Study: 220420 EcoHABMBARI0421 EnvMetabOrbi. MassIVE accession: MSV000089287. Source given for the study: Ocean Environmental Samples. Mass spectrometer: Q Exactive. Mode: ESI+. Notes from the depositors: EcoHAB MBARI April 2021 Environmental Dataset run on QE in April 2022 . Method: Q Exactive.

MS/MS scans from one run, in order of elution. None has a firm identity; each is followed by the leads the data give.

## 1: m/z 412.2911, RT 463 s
strong (>30%): 145.0861 [C7H13O3+] 87.0443 [C4H7O2+]
medium (5-30%): 199.1327 [C11H19O3+] 117.0914 [C6H13O2+]
weak (<5%): 175.1331 [C9H19O3+] 115.0751 101.0598 [C5H9O2+] 80.9481
What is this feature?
C19H42NO8+; most likely C19H38O8 as [M+NH4]+. No structure assigned. (p = 0.87)

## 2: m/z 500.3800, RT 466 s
strong (>30%): 175.1331 [C9H19O3+] 117.0911 [C6H13O2+] 115.0755 [C6H11O2+]
medium (5-30%): 483.3528 [C24H51O9+] 291.2165 255.0838 252.0965 233.1748 [C12H25O4+] 183.1381 [C11H19O2+] 101.0962 [C6H13O+]
weak (<5%): 314.9138 314.8811 311.2586 213.0374 101.0598 99.0804 [C6H11O+] 97.0648 89.0597 [C4H9O2+ (piece *COC(C)CO)]
What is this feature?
Likely PPG (8), CC(O)COC(C)COC(C)COC(C)COC(C)COC(C)COC(C)COC(C)CO (C24H50O9, [M+NH4]+). (p = 0.74).
Chance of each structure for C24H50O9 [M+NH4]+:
  PPG (8), CC(O)COC(C)COC(C)COC(C)COC(C)COC(C)COC(C)COC(C)CO (0.74)
  OCCCOCCCOCCCOCCCOCCCOCCCOCCCOCCCO (0.05)
  CC(O)COC(C)COC(C)COC(C)COCC(C)OCC(C)OCC(C)OCC(C)O (0.04)
  none of these (0.17)

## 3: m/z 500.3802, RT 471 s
strong (>30%): 255.0839 233.1752 [C12H25O4+] 213.0372 175.1333 [C9H19O3+] 117.0911 [C6H13O2+] 115.0755 [C6H11O2+]
medium (5-30%): 483.3530 [C24H51O9+] 455.0987 314.9573 314.9264 314.8897 314.8496 311.2592 291.2171 252.0967 237.0728 101.0963 [C6H13O+] 99.0806 [C6H11O+] 97.0646 [C6H9O+]
weak (<5%): 188.0010 80.9486 80.0330
Best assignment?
Likely PPG (8), CC(O)COC(C)COC(C)COC(C)COC(C)COC(C)COC(C)COC(C)CO or a close isomer (C24H50O9, [M+NH4]+). Class: Organooxygen compounds. (p = 0.82).
Chance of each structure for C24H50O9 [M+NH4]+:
  PPG (8), CC(O)COC(C)COC(C)COC(C)COC(C)COC(C)COC(C)COC(C)CO (0.38)
  OCCCOCCCOCCCOCCCOCCCOCCCOCCCOCCCO (0.04)
  none of these (0.58)

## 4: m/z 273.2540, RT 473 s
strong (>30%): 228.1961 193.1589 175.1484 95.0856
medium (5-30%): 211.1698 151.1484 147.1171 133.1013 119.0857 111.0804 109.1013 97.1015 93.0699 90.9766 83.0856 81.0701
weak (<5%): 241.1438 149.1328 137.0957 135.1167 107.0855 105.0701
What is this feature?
Losses from the precursor: C2H7N to 228.1961. By mass alone: 151.1484 C11H19+, 109.1013 C8H13+, 97.1015 C7H13+, 95.0856 C7H11+, 83.0856 C6H11+, 81.0701 C6H9+. Formula candidates: C15H33N2O2+ (score 0.17, explains 71%).

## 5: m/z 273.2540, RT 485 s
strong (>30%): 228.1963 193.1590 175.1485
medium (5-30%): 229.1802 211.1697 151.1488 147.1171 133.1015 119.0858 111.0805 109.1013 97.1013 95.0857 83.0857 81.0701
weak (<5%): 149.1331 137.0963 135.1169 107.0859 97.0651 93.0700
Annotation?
Losses from the precursor: C2H7N to 228.1963. By mass alone: 151.1488 C11H19+, 109.1013 C8H13+, 97.1013 C7H13+, 95.0857 C7H11+, 83.0857 C6H11+, 81.0701 C6H9+. Formula candidates: C15H33N2O2+ (score 0.18, explains 69%).

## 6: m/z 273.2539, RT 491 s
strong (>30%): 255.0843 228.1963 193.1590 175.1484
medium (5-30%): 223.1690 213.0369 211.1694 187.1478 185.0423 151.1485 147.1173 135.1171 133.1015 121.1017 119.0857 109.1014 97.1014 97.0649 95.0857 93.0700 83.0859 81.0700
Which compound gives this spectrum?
Losses from the precursor: C2H7N to 228.1963. By mass alone: 151.1485 C11H19+, 109.1014 C8H13+, 97.1014 C7H13+, 95.0857 C7H11+, 83.0859 C6H11+, 81.0700 C6H9+.

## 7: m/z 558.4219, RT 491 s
strong (>30%): 175.1331 [C9H19O3+] 117.0912 [C6H13O2+]
medium (5-30%): 233.1754 [C12H25O4+] 115.0756 [C6H11O2+]
weak (<5%): 541.3983 291.2177 [C15H31O5+] 101.0962 [C6H13O+] 99.0806
What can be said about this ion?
Tentatively PPG (9), CC(O)COC(C)COC(C)COC(C)COC(C)COC(C)COC(C)COC(C)COC(C)CO (C27H56O10, [M+NH4]+). (p = 0.67).
Chance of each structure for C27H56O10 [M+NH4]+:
  PPG (9), CC(O)COC(C)COC(C)COC(C)COC(C)COC(C)COC(C)COC(C)COC(C)CO (0.67)
  none of these (0.33)

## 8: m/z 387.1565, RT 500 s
strong (>30%): 387.1565 [C21H27N2OS2+ (precursor)] 331.0938 [C17H19N2OS2+]
medium (5-30%): 275.0314 [C13H11N2OS2+] 248.0201 [C12H10NOS2+] 80.9481
weak (<5%): 261.1107 215.0410 [C12H9NOS+•] 117.0794 91.8898
Identity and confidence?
Tentative composition C21H27N2OS2+. (p = 0.54)
